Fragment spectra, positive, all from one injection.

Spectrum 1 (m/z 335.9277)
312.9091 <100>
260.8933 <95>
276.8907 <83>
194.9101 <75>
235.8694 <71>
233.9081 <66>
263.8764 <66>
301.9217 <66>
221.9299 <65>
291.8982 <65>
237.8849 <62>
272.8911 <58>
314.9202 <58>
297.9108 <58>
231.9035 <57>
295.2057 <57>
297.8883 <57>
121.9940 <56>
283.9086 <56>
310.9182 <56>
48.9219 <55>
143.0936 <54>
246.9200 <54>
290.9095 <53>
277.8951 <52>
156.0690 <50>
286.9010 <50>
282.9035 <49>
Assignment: Reads as inorganic or metal-containing ion. Confidence 0.65. tR 4.7 min.

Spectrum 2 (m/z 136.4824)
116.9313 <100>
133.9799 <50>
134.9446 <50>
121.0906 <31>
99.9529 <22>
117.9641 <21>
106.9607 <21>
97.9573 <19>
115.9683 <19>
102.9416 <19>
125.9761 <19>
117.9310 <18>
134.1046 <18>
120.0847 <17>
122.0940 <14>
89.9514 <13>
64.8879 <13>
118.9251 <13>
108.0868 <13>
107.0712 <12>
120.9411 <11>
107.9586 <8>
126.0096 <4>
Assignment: Reads as inorganic or metal-containing ion. A better scan would help confirm this. Confidence 0.78. tR 4.7 min.

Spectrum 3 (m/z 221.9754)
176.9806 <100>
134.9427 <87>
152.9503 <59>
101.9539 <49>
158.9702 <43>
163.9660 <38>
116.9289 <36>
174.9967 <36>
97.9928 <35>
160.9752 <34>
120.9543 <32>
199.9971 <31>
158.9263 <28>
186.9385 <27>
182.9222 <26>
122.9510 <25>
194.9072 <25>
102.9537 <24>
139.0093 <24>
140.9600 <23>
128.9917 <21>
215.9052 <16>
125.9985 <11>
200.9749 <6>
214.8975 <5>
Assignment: Reads as inorganic or metal-containing ion. Confidence 0.65. tR 4.8 min.

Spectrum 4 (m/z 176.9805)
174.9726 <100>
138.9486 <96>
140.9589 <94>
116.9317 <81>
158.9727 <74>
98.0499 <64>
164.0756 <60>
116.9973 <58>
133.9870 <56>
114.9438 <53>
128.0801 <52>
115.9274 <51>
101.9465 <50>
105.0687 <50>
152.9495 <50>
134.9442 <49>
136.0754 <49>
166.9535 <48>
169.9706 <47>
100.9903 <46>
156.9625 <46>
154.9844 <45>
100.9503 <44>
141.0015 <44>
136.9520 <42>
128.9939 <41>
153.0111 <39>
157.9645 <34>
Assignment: Reads as inorganic or metal-containing ion. Confidence 0.65. tR 4.8 min.

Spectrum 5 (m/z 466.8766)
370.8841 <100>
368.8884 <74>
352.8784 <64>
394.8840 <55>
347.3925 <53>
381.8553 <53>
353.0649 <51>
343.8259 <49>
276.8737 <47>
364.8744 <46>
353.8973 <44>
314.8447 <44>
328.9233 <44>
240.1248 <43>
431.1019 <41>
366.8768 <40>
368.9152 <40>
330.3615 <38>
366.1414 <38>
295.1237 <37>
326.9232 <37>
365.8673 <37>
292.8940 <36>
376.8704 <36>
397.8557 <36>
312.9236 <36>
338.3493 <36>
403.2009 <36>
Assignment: Reads as inorganic or metal-containing ion. Confidence 0.65. tR 4.8 min.

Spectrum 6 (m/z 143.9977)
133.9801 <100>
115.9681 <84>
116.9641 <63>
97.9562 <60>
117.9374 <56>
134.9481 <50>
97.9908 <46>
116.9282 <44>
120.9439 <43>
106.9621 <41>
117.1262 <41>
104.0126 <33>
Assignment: Reads as inorganic or metal-containing ion. Confidence 0.65. tR 4.9 min.

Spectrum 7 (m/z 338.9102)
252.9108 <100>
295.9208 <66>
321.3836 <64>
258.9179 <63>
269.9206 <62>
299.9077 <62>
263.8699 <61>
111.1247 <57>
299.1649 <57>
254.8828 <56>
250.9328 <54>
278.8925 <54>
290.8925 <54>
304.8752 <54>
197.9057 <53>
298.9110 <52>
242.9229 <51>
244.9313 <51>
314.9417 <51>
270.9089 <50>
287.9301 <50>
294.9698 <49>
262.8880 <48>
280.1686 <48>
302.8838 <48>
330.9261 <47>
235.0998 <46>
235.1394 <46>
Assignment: Reads as inorganic or metal-containing ion. Confidence 0.65. tR 5.0 min.

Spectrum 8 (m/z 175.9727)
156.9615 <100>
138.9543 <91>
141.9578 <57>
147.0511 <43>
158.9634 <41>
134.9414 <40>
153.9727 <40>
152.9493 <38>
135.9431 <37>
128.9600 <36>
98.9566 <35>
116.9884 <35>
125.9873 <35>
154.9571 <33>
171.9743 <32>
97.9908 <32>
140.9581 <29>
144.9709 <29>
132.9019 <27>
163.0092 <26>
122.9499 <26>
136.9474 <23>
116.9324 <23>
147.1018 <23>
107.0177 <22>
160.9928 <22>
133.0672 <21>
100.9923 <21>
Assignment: Reads as inorganic or metal-containing ion. Confidence 0.65. tR 5.0 min.

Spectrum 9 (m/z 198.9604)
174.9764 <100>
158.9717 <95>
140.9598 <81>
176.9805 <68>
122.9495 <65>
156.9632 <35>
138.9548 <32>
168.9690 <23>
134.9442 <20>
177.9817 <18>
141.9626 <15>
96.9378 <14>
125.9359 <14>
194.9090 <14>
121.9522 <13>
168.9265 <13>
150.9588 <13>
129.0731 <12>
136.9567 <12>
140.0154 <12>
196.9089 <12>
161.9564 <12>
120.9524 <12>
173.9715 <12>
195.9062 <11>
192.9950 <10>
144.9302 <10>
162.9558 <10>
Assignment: Reads as inorganic or metal-containing ion. Confidence 0.80. tR 5.0 min.

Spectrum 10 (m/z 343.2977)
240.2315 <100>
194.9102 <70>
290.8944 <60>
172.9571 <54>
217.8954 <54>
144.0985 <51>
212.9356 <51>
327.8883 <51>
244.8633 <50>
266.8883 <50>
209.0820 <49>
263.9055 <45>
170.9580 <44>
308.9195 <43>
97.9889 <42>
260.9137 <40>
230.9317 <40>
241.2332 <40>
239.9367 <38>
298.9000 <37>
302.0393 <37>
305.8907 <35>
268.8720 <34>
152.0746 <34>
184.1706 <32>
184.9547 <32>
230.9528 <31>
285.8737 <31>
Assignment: Best ion formula, uncertain: C19H39N2O3+. Some main peaks are unassigned, so the spectrum may be mixed. tR 5.1 min.

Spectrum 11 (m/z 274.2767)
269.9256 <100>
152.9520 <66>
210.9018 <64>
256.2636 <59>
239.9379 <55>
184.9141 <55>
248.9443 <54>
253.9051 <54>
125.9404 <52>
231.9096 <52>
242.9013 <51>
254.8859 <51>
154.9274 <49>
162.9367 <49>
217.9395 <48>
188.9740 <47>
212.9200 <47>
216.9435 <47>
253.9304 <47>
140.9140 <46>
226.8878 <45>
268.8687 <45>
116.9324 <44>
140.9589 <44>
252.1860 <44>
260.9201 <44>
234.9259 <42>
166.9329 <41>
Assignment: Best ion formula, uncertain: C16H36NO2+. Some main peaks are unassigned, so the spectrum may be mixed. tR 5.1 min.

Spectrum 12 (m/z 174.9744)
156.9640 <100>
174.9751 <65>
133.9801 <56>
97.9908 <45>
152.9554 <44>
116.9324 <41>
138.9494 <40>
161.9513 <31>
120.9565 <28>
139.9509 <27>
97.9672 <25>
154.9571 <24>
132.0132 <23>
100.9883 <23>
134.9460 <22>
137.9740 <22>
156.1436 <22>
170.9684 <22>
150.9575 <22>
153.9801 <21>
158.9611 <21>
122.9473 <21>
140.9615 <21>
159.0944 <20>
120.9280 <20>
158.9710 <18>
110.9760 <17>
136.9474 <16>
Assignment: Reads as inorganic or metal-containing ion. Confidence 0.65. tR 5.1 min.

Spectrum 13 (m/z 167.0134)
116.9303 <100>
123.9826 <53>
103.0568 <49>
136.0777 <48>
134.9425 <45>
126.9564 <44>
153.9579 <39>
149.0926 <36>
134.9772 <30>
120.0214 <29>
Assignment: Reads as inorganic or metal-containing ion. Confidence 0.65. tR 5.2 min.

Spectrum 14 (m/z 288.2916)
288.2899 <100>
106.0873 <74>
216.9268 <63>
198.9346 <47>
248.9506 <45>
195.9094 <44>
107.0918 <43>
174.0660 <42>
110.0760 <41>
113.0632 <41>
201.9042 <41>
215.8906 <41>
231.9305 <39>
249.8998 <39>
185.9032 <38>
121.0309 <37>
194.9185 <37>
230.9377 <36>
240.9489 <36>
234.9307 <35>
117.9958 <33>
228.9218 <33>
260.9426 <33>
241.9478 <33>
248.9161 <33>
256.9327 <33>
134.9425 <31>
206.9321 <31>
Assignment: Best ion formula, uncertain: C17H38NO2+. Some main peaks are unassigned, so the spectrum may be mixed. tR 5.2 min.

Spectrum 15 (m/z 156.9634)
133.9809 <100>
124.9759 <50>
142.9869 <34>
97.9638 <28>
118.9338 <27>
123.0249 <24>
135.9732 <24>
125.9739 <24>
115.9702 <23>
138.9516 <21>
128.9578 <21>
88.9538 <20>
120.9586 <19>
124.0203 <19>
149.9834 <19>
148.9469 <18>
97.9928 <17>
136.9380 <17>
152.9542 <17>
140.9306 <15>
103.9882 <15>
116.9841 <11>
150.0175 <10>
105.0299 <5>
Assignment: Reads as inorganic or metal-containing ion. Confidence 0.65. tR 5.2 min.

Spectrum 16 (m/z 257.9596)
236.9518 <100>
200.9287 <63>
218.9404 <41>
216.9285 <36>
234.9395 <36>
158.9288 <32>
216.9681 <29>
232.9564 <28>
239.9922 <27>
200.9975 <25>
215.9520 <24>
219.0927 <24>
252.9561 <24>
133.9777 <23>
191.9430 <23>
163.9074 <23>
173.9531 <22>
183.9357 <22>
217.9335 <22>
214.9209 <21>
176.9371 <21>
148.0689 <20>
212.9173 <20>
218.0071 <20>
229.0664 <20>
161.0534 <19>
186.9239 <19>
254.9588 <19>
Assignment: Reads as inorganic or metal-containing ion. Confidence 0.65. tR 5.3 min.

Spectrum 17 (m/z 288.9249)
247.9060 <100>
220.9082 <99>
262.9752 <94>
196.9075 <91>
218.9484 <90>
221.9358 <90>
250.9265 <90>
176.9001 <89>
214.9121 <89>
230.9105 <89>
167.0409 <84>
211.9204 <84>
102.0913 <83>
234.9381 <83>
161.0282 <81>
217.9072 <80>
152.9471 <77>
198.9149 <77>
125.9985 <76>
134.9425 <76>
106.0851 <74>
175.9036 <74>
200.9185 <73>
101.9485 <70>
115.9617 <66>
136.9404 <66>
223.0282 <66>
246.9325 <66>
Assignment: Reads as inorganic or metal-containing ion. Confidence 0.65. tR 5.3 min.

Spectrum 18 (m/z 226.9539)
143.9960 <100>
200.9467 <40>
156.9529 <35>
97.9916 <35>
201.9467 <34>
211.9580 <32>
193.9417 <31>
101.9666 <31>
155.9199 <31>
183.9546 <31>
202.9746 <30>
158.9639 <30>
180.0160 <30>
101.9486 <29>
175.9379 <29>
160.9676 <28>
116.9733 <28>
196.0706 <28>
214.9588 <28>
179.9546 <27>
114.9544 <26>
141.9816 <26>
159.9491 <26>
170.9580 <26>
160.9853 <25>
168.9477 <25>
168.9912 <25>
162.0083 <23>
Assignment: Reads as inorganic or metal-containing ion. Confidence 0.65. tR 5.3 min.

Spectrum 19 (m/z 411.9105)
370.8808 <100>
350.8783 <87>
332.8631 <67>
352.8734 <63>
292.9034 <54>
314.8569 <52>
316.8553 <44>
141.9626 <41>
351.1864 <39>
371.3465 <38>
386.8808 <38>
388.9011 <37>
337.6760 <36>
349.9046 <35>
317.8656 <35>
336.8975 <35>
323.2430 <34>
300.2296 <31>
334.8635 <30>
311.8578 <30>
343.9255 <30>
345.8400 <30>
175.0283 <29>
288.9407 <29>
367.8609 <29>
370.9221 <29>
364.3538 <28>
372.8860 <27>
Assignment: Reads as inorganic or metal-containing ion. Confidence 0.65. tR 5.3 min.

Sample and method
Source: Homo sapiens
MS platform: maXis
Preparation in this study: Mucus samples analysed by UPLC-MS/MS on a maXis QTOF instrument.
Material: sinus mucus
Project: CF sinusitis samples
Tags: cystic fibrosis, sinusitis, sputum
